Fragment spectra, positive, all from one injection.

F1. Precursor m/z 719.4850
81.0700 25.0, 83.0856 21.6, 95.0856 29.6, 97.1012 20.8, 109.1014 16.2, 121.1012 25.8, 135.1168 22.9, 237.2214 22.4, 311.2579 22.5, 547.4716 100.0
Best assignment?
Best ion formula, uncertain: C38H72O10P+. Retention time: 1085 s.
Annotated peaks: 81.0700: C6H9+; 83.0856: C6H11+; 95.0856: C7H11+; 97.1012: C7H13+; 109.1014: C8H13+; 237.2214: C16H29O+; 311.2579: C19H35O3+; 547.4716: C35H63O4+

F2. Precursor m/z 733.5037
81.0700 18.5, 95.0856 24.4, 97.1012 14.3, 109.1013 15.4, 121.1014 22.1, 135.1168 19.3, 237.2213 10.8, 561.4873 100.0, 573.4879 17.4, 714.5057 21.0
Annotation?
Best ion formula, uncertain: C39H74O10P+. Retention time: 1125 s.
Annotated peaks: 81.0700: C6H9+; 95.0856: C7H11+; 97.1012: C7H13+; 109.1013: C8H13+; 237.2213: C16H29O+; 561.4873: C36H65O4+; 573.4879: C37H65O4+

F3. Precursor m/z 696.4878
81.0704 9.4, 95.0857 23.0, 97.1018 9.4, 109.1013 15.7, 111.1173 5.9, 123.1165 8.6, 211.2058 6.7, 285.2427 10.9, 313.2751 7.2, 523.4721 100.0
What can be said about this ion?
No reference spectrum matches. Formula candidates: C35H70NO12+ (81% of fragment height). Top candidate: [M+NH4]+ of C35H66O12. Assuming C35H70NO12+: main product ions: 523.4721 C33H63O4+, 285.2427 C17H33O3+, 211.2058 C14H27O+, 123.1165 C9H15+, 111.1173 C8H15+, 109.1013 C8H13+, 97.1018 C7H13+, 95.0857 C7H11+, 81.0704 C6H9+. Retention time: 1131 s.

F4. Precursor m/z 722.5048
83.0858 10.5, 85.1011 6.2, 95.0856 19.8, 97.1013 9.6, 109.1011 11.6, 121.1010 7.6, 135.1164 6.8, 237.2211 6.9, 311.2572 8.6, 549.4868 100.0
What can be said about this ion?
Best ion formula, uncertain: C38H74O10P+. Retention time: 1142 s.

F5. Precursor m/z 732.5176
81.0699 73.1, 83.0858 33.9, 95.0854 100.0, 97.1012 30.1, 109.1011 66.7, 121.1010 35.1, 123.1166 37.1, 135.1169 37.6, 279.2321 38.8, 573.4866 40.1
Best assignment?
C39H75NO9P+; most likely C39H74NO9P as [M+H]+. No structure assigned. Likely class: Glycerophospholipids. Estimated probability 0.80. Retention time: 1144 s.
Annotated peaks: 81.0699: C6H9+; 83.0858: C6H11+; 95.0854: C7H11+; 97.1012: C7H13+; 109.1011: C8H13+; 123.1166: C9H15+; 279.2321: C18H31O2+; 573.4866: C37H65O4+

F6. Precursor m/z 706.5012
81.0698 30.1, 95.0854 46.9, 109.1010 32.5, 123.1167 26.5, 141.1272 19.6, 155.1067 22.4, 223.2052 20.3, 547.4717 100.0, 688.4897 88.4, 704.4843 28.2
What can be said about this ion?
Best ion formula, uncertain: C39H73NNaO6S+. Another ion of the same compound would help confirm this. Estimated probability 0.60. Retention time: 1149 s.
Annotated peaks: 81.0698: C6H9+; 95.0854: C7H11+; 109.1010: C8H13+; 123.1167: C9H15+; 141.1272: C9H17O+; 155.1067: C9H15O2+; 223.2052: C15H27O+; 547.4717: C35H63O4+

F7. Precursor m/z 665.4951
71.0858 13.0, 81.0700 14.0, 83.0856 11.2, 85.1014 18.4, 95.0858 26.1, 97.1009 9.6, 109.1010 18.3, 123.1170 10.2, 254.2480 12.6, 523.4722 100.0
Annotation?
Best ion formula, uncertain: C35H71NO8P+. The selected precursor is its M+1 isotope peak. Estimated probability 0.72. Retention time: 1205 s.

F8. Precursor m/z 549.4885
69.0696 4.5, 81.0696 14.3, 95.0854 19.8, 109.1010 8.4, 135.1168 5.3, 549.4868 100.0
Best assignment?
Best ion formula, uncertain: C35H65O4+. Estimated probability 0.53. Retention time: 1210 s.
Annotated peaks: 69.0696: C5H9+; 81.0696: C6H9+; 95.0854: C7H11+; 109.1010: C8H13+; 549.4868: precursor

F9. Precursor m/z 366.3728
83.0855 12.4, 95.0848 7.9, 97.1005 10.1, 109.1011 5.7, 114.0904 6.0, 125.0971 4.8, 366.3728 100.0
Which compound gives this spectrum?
C24H48NO+; most likely C24H47NO as [M+H]+. No structure assigned. Estimated probability 0.83. Retention time: 1211 s.
Annotated peaks: 83.0855: C6H11+; 95.0848: C7H11+; 97.1005: C7H13+; 109.1011: C8H13+; 114.0904: C6H12NO+; 125.0971: C8H13O+; 366.3728: precursor

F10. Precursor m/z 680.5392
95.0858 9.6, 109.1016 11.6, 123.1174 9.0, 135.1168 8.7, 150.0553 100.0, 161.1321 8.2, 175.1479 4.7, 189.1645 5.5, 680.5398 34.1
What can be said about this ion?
Best ion formula, uncertain: C47H70NO2+. Estimated probability 0.50. Retention time: 1243 s.
Annotated peaks: 95.0858: C7H11+; 109.1016: C8H13+; 123.1174: C9H15+; 150.0553: C8H8NO2+; 161.1321: C12H17+; 175.1479: C13H19+; 189.1645: C14H21+; 680.5398: precursor

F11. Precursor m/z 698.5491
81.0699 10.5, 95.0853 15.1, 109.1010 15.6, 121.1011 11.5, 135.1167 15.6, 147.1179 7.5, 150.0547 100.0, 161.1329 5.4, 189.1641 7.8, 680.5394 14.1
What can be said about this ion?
C47H72NO3+; most likely C47H71NO3 as [M+H]+. No structure assigned. Estimated probability 0.81. Retention time: 1243 s.
Annotated peaks: 81.0699: C6H9+; 95.0853: C7H11+; 109.1010: C8H13+; 150.0547: C8H8NO2+; 161.1329: C12H17+; 189.1641: C14H21+; 680.5394: C47H70NO2+ (loss of H2O)

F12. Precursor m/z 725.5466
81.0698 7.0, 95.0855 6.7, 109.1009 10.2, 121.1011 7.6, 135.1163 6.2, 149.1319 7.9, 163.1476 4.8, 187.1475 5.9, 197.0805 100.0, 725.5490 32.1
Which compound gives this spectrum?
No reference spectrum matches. Formula candidates: C42H78O7P+ (100% of fragment height); C44H73N2O6+ (100% of fragment height). Top candidate: [M+H]+ of C42H77O7P. Assuming C42H78O7P+: peaks explained: 197.0805 C10H13O4+, 187.1475 C14H19+, 163.1476 C12H19+, 149.1319 C11H17+, 109.1009 C8H13+, 95.0855 C7H11+, 81.0698 C6H9+. Retention time: 1371 s.

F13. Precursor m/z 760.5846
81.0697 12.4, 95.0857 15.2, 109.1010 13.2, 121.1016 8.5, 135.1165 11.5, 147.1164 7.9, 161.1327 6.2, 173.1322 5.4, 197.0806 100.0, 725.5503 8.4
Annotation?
Best ion formula, uncertain: C49H78NO5+. This scan alone may not settle the call. Estimated probability 0.82. Retention time: 1380 s.
Annotated peaks: 81.0697: C6H9+; 95.0857: C7H11+; 109.1010: C8H13+; 147.1164: C11H15+; 161.1327: C12H17+; 173.1322: C13H17+; 197.0806: C10H13O4+; 725.5503: C49H73O4+ (loss of H2O + NH3)

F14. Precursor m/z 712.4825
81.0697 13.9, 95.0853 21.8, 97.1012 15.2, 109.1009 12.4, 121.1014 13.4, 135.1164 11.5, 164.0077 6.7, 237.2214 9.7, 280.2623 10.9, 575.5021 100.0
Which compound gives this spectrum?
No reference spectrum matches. Formula: undetermined. By mass alone: 109.1009 C8H13+, 97.1012 C7H13+, 95.0853 C7H11+, 81.0697 C6H9+. Retention time: 1420 s.

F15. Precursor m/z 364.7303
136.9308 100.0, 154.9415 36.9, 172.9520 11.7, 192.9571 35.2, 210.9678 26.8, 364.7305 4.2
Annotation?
Reads as inorganic or metal-containing ion. Estimated probability 0.80. Retention time: 1442 s.

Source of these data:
Organism or sample type: Pseudoalteromonas
MS platform: impact II
Preparation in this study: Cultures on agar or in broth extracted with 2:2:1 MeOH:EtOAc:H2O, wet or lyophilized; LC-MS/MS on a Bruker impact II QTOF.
Medium: broth
Extract: Lyophilized
Strain: Cnat-2-18
Data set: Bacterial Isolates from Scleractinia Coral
